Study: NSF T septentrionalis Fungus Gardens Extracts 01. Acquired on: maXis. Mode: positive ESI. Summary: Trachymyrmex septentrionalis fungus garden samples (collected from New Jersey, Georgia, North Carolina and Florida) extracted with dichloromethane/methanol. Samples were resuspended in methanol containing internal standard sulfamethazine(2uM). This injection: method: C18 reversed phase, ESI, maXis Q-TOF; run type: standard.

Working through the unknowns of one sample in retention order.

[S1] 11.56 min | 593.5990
(253.137,6),(281.262,7)
(309.326,5) C20H41N2+,(310.311,100) C20H40NO+
(311.322,21),(313.908,2)
(327.344,22),(327.714,6)
(328.337,3),(352.388,5)
(376.990,4),(434.239,6)
(533.266,4),(591.366,4)
(591.555,4)
What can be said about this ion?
Ion C38H77N2O2+, likely [M+H]+ of C38H76N2O2; structure open. This scan alone may not settle the call. Confidence 0.80.
Chance of each structure for C38H76N2O2 [M+H]+: CCCCCCCCCCCCCCCCCC(=O)NCCNC(=O)CCCCCCCCCCCCCCCCC: 0.35; CC(C)CCCCCCCCCCCCCCC(=O)NCCNC(=O)CCCCCCCCCCCCCCC(C)C: 0.04; something else: 0.61

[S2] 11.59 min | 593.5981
(299.075,2),(309.325,21) C20H41N2+
(310.309,100) C20H40NO+,(311.312,20)
(327.335,16),(328.337,5)
(329.337,6),(445.107,4)
(501.511,3),(504.328,4)
(535.199,3),(535.290,5)
(544.404,5),(574.627,5)
Annotation?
Ion C38H77N2O2+, likely [M+H]+ of C38H76N2O2; structure open. This scan alone may not settle the call. Confidence 0.81.
Chance of each structure for C38H76N2O2 [M+H]+: CCCCCCCCCCCCCCCCCC(=O)NCCNC(=O)CCCCCCCCCCCCCCCCC: 0.35; CC(C)CCCCCCCCCCCCCCC(=O)NCCNC(=O)CCCCCCCCCCCCCCC(C)C: 0.04; something else: 0.61

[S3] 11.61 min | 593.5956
(309.319,15),(310.309,100) C20H40NO+
(311.319,17),(318.061,2)
(327.333,10),(328.339,10)
(355.068,5),(419.986,6)
(590.580,4),(591.345,3)
Best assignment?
Ion C38H77N2O2+, likely [M+H]+ of C38H76N2O2; structure open. This scan alone may not settle the call. Confidence 0.81.
Chance of each structure for C38H76N2O2 [M+H]+: CCCCCCCCCCCCCCCCCC(=O)NCCNC(=O)CCCCCCCCCCCCCCCCC: 0.35; CC(C)CCCCCCCCCCCCCCC(=O)NCCNC(=O)CCCCCCCCCCCCCCC(C)C: 0.04; something else: 0.61

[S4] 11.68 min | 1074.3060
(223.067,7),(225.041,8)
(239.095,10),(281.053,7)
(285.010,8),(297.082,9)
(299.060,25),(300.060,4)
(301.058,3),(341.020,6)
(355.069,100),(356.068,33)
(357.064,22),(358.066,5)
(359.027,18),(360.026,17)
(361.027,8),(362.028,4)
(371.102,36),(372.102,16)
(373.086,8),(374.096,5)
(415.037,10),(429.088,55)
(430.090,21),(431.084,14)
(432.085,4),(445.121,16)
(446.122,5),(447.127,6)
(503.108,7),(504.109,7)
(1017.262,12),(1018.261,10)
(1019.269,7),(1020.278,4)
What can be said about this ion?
Likely siloxane background ion. Confidence 0.95.

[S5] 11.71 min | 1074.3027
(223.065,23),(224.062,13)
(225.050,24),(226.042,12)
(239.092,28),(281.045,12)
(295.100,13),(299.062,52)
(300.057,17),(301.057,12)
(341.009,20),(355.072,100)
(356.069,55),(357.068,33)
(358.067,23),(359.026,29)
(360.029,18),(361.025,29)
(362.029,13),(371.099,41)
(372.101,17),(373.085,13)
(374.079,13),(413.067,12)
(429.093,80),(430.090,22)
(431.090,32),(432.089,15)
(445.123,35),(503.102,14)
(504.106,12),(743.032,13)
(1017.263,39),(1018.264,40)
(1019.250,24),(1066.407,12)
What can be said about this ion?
Likely siloxane background ion. Confidence 0.95.

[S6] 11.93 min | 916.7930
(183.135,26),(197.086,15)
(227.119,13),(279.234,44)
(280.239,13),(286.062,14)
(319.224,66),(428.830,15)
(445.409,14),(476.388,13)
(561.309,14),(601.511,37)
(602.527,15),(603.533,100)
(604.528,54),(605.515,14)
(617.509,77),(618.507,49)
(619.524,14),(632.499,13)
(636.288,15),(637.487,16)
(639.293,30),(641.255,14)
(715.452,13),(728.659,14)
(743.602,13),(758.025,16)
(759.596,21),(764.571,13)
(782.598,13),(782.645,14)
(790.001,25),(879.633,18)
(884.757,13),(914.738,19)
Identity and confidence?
Tentative composition C57H106NO7+.

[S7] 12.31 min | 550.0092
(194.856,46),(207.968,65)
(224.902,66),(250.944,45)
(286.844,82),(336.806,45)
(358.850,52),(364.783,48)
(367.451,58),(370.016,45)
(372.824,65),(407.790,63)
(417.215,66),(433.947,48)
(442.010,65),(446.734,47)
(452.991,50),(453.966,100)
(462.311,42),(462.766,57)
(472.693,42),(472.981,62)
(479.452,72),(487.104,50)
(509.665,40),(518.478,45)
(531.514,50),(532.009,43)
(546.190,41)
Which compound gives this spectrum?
Likely inorganic or metal-containing ion. Confidence 0.65.

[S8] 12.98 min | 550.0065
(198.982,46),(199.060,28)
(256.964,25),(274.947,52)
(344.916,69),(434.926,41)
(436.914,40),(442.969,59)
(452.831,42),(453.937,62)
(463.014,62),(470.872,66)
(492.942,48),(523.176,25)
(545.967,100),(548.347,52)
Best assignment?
Likely inorganic or metal-containing ion. Confidence 0.65.

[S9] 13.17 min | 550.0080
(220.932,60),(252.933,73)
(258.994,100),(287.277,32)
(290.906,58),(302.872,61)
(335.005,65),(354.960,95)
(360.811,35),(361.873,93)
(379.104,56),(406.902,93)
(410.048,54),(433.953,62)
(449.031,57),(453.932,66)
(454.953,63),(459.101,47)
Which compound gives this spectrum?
Likely inorganic or metal-containing ion. Confidence 0.65.
